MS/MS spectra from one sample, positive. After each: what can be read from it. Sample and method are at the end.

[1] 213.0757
56.9655 <7>;
58.8927 <5>;
88.0758 <8>;
95.0494 <9> = C6H7O+;
98.9755 <9>;
107.0493 <58> = C7H7O+;
110.9756 <7>;
116.9856 <8>;
123.0442 <15> = C7H7O2+;
125.0596 <13> = C7H9O2+;
130.8488 <6>;
135.0442 <28> = C8H7O2+ methylenedioxybenzyl or methoxybenzoyl;
139.0757 <6> = C8H11O2+;
140.0469 <94> = C7H8O3+•;
153.0543 <8> = C8H9O3+;
153.0912 <8>;
155.0705 <100> = C8H11O3+;
163.0391 <99> = C9H7O3+;
165.0556 <9> = C9H9O3+;
167.0704 <43> = C9H11O3+;
168.0431 <7>;
173.0801 <10>;
183.0653 <8> = C9H11O4+;
185.0809 <8> = C9H13O4+;
195.0650 <20> = C10H11O4+;
213.0753 <26> = C10H13O5+ (precursor)
Result: Likely Danielone, COc1cc(C(=O)CO)cc(OC)c1O (C10H12O5, [M+H]+). Likely class: Organooxygen compounds. Retention time: 108 s.
Chance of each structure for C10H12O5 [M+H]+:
0.74 Danielone, COc1cc(C(=O)CO)cc(OC)c1O
0.26 other

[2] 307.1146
61.9181 <3>;
84.0446 <5>;
87.0442 <19> = C4H7O2+;
130.0499 <4>;
249.0737 <5> = C11H14NaO5+;
289.1021 <3>;
307.1158 <100> = C14H20NaO6+ (precursor)
Result: Ion C14H20NaO6+, likely [M+Na]+ of C14H20O6; structure open. A better scan would help confirm this. Retention time: 125 s.

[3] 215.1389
61.0402 <23>;
67.0547 <7> = C5H7+;
70.0291 <4> = C3H4NO+;
71.0131 <6> = C3H3O2+;
85.0398 <16> = C3H5N2O+;
95.0856 <20> = C7H11+;
99.0441 <6> = C5H7O2+;
109.1013 <9> = C8H13+;
137.0963 <4> = C9H13O+;
154.1226 <12> = C9H16NO+;
155.1068 <91> = C9H15O2+;
215.1396 <100> = C10H19N2O3+ (precursor)
Result: Tentatively Dethiobiotin, CC1NC(=O)NC1CCCCCC(=O)O (C10H18N2O3, [M+H]+). Retention time: 128 s.
Chance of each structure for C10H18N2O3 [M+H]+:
0.59 Dethiobiotin, CC1NC(=O)NC1CCCCCC(=O)O
0.41 other

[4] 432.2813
69.0337 <7> = C4H5O+;
73.0287 <7> = C3H5O2+;
87.0442 <100> = C4H7O2+;
89.0599 <21> = C4H9O2+;
112.8548 <6>;
113.0597 <9> = C6H9O2+;
127.0392 <13> = C6H7O3+;
131.0704 <17> = C6H11O3+;
133.0861 <12> = C6H13O3+;
157.0866 <6> = C8H13O3+;
175.0965 <17> = C8H15O4+;
337.3089 <7>
Result: Likely Nonaethylene glycol, OCCOCCOCCOCCOCCOCCOCCOCCOCCO (C18H38O10, [M+NH4]+). Likely class: Organooxygen compounds. Retention time: 130 s.
Chance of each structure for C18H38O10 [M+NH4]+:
0.77 Nonaethylene glycol, OCCOCCOCCOCCOCCOCCOCCOCCOCCO
0.23 other

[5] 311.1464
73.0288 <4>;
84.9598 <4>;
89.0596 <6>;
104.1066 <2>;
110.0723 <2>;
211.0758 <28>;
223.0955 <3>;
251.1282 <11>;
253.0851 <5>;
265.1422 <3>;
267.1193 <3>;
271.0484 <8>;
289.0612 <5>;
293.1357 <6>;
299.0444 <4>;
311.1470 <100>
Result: Ion formula C14H24NaO6+; adduct and structure open. A better scan would help confirm this. Retention time: 132 s.

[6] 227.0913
73.0287 <43> = C3H5O2+;
123.0441 <11> = C7H7O2+;
140.0469 <46> = C7H8O3+•;
155.0704 <88> = C8H11O3+;
167.0701 <13> = C9H11O3+;
181.0497 <100> = C9H9O4+;
209.0810 <32> = C11H13O4+;
227.0910 <27> = C11H15O5+ (precursor)
Result: Likely COc1cc(C(=O)CCO)cc(OC)c1O (C11H14O5, [M+H]+). Likely class: Organooxygen compounds. Retention time: 135 s.
Chance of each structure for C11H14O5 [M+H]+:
0.73 COc1cc(C(=O)CCO)cc(OC)c1O
0.27 other

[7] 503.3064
87.0443 <10> = C4H7O2+;
89.0599 <100> = C4H9O2+;
133.0860 <52> = C6H13O3+;
177.1125 <11> = C8H17O4+
Result: Likely undecaethylene glycol, OCCOCCOCCOCCOCCOCCOCCOCCOCCOCCOCCO or a close isomer (C22H46O12, [M+H]+). Likely class: Organooxygen compounds. Retention time: 174 s.
Chance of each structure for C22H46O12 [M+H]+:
0.43 undecaethylene glycol, OCCOCCOCCOCCOCCOCCOCCOCCOCCOCCOCCO
0.57 other

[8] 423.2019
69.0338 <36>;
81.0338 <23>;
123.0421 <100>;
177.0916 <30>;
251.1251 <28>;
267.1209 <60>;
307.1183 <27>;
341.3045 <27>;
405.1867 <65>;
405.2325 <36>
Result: Fragments with one fitting formula: 81.0338 C5H5O+, 69.0338 C4H5O+. Retention time: 192 s.

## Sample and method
Species: Homo sapiens
Mass spectrometer: Q Exactive
Run details: time: day 21; treatment: bacteriophage therapy with antibiotics; extract: ethanol-water (1:1); method: C18 reverse phase, positive ESI, Q Exactive; clinical group: Staphylococcus aureus device infection; material: skin swab
Project: Bacteriophage
Accession: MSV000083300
